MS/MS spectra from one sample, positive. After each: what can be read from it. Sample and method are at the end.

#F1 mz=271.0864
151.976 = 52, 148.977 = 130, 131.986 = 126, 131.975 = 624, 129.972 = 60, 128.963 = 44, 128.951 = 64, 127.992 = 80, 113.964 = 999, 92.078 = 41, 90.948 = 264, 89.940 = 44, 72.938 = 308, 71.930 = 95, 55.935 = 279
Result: Likely iron adduct ion: FeC11H21NO3+. Estimated probability 0.87. RT = 654 s

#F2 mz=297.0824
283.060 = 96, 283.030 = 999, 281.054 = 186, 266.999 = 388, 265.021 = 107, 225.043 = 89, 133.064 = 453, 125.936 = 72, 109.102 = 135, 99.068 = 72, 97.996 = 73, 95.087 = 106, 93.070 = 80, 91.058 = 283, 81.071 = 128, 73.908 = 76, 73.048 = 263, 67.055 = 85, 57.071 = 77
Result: Reads as metal adduct ion. Estimated probability 0.52. RT = 651 s

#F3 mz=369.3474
356.926 = 47, 167.055 = 53, 134.929 = 44, 110.975 = 43, 95.086 = 74 C7H11+, 74.097 = 999 C4H12N+, 57.070 = 118 C4H9+
Result: Tentative composition C22H45N2O2+. Estimated probability 0.85. RT = 665 s

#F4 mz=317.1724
317.173 = 999 C17H26NaO4+ precursor, 303.335 = 81, 261.110 = 800 C13H18NaO4+ (loss of C4H8), 217.758 = 206, 138.165 = 47, 101.886 = 42, 69.071 = 46 C5H9+, 53.989 = 44, 51.072 = 40
Result: Tentative composition C17H26NaO4+. Estimated probability 0.73. RT = 675 s

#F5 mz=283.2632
268.978 = 999, 266.998 = 145, 252.947 = 69, 247.242 = 144, 194.124 = 66, 163.147 = 65, 149.132 = 144 C11H17+, 135.117 = 508 C10H15+, 123.117 = 158 C9H15+, 121.101 = 239 C9H13+, 109.102 = 379 C8H13+, 107.086 = 279 C8H11+, 97.101 = 185 C7H13+, 97.065 = 102 C6H9O+, 95.086 = 623 C7H11+, 93.070 = 209 C7H9+, 85.065 = 71 C5H9O+, 83.086 = 398 C6H11+, 81.070 = 477 C6H9+, 79.054 = 119 C6H7+, 71.086 = 128 C5H11+, 71.050 = 90 C4H7O+, 69.071 = 424 C5H9+, 67.055 = 236 C5H7+, 57.070 = 208 C4H9+, 55.055 = 161 C4H7+
Result: Likely formula C18H34O2 ([M+H]+, ion C18H35O2+). Estimated probability 0.77. RT = 687 s

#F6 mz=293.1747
293.174 = 237 C17H25O4+ precursor, 275.198 = 70, 275.164 = 152 C17H23O3+ (loss of H2O), 265.180 = 999, 247.169 = 207, 237.112 = 82 C13H17O4+ (loss of C4H8), 219.101 = 76, 209.117 = 367 C12H17O3+ (loss of C5H8O), 191.107 = 195 C12H15O2+, 173.095 = 72, 167.107 = 888 C10H15O2+, 160.134 = 195, 149.096 = 80 C10H13O+, 149.023 = 70 C8H5O3+, 139.112 = 329 C9H15O+, 137.096 = 76 C9H13O+, 121.101 = 130 C9H13+, 119.085 = 77 C9H11+, 111.044 = 140 C6H7O2+, 101.060 = 128 C5H9O2+, 99.081 = 95 C6H11O+, 97.040 = 55, 95.086 = 82 C7H11+, 83.050 = 113 C5H7O+, 81.070 = 106 C6H9+, 71.086 = 66 C5H11+, 57.937 = 59, 57.070 = 274 C4H9+, 55.019 = 190 C3H3O+
Result: The ion is C17H25O4+. Estimated probability 0.99. RT = 645 s

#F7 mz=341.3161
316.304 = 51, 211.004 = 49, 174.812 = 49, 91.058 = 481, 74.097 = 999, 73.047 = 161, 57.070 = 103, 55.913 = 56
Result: By mass alone: 74.097 C4H12N+, 57.070 C4H9+. Formula: undetermined. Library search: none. RT = 647 s

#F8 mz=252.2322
252.232 = 520 C16H30NO+ precursor, 235.205 = 728, 217.195 = 958 C16H25+ (loss of H2O + NH3), 175.148 = 111 C13H19+ (loss of C3H11NO), 161.132 = 238, 151.148 = 288 C11H19+, 147.116 = 247, 139.112 = 134 C9H15O+, 137.133 = 354 C10H17+, 135.117 = 340 C10H15+, 133.101 = 353 C10H13+, 128.107 = 177 C7H14NO+, 125.096 = 117 C8H13O+, 123.117 = 472 C9H15+, 121.101 = 340 C9H13+, 119.086 = 216 C9H11+, 114.092 = 313 C6H12NO+, 111.117 = 181 C8H15+, 111.081 = 129 C7H11O+, 109.101 = 634 C8H13+, 107.086 = 188 C8H11+, 105.070 = 115 C8H9+, 100.076 = 249 C5H10NO+, 97.102 = 417 C7H13+, 97.065 = 141 C6H9O+, 95.086 = 934 C7H11+, 93.070 = 197 C7H9+, 91.055 = 109 C7H7+, 83.086 = 616 C6H11+, 81.070 = 999 C6H9+, 79.055 = 113 C6H7+, 71.086 = 114 C5H11+, 69.070 = 819 C5H9+, 67.055 = 459 C5H7+, 57.070 = 193 C4H9+, 55.055 = 347 C4H7+
Result: A weak lead: FA 16:2 amide, C16H29NO, [M+H]+. Estimated probability 0.55. RT = 713 s

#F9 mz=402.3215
299.979 = 58, 258.552 = 60, 218.348 = 168, 74.097 = 999 C4H12N+, 72.749 = 57, 70.667 = 46, 70.344 = 57, 69.601 = 46, 57.071 = 107 C4H9+
Result: Tentative composition C22H44NO5+. Estimated probability 0.82. RT = 684 s

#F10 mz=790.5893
402.888 = 51, 117.091 = 267 C6H13O2+, 115.076 = 54 C6H11O2+, 59.050 = 999 C3H7O+, 57.034 = 106 C3H5O+
Result: Likely CC(O)COC(C)COC(C)COC(C)COC(C)COC(C)COC(C)COC(C)COC(C)COC(C)COC(C)COC(C)COC(C)CO (C39H80O14, [M+NH4]+). Likely class: Organooxygen compounds. Estimated probability 0.76. RT = 679 s.
Ranked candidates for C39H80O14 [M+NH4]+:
- CC(O)COC(C)COC(C)COC(C)COC(C)COC(C)COC(C)COC(C)COC(C)COC(C)COC(C)COC(C)COC(C)CO 0.76
- other 0.24

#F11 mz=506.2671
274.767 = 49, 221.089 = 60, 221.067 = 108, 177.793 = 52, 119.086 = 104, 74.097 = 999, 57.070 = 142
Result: By mass alone: 119.086 C9H11+, 74.097 C4H12N+, 57.070 C4H9+. Formula: undetermined. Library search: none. RT = 706 s

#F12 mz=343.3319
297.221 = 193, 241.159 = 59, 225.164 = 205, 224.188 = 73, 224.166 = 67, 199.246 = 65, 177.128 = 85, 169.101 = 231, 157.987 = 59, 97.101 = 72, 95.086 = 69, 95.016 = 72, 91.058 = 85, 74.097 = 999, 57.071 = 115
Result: By mass alone: 97.101 C7H13+, 95.086 C7H11+, 74.097 C4H12N+. Formula candidates: C20H43N2O2+ (34% of fragment height). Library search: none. RT = 674 s

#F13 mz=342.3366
303.324 = 52, 224.190 = 41, 224.168 = 46, 211.905 = 45, 91.058 = 330, 82.073 = 34, 78.993 = 37, 77.046 = 38, 74.097 = 999 C4H12N+, 73.047 = 184, 57.071 = 81 C4H9+
Result: Tentative composition C21H44NO2+. Estimated probability 0.83. RT = 712 s

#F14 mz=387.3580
369.458 = 36, 268.097 = 164, 218.991 = 135, 175.018 = 51, 108.010 = 33, 105.070 = 50 C8H9+, 101.048 = 34, 91.079 = 32, 74.097 = 999 C4H12N+, 57.070 = 83 C4H9+
Result: Tentative composition C22H47N2O3+. Estimated probability 0.57. RT = 651 s

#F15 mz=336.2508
336.251 = 999 C18H35NNaO3+ precursor, 323.042 = 60, 224.166 = 63 C13H22NO2+, 208.130 = 84, 194.115 = 155 C9H17NNaO2+, 111.051 = 47, 74.097 = 101 C4H12N+
Result: Likely formula C18H35NO3 ([M+Na]+, ion C18H35NNaO3+). Another ion of the same compound would help confirm this. Estimated probability 0.73. RT = 645 s

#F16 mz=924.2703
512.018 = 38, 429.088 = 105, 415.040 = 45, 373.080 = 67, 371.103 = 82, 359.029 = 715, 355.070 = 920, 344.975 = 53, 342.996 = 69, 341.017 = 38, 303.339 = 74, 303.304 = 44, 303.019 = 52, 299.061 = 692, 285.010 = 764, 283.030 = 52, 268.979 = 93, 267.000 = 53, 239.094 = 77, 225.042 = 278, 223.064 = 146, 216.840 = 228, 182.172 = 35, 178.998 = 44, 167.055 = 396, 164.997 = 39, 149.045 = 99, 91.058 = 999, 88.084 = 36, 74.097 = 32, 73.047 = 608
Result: Reads as siloxane background ion. Estimated probability 0.95. RT = 723 s

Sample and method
Acquired on: Q Exactive HF
Run type: medium control
Method: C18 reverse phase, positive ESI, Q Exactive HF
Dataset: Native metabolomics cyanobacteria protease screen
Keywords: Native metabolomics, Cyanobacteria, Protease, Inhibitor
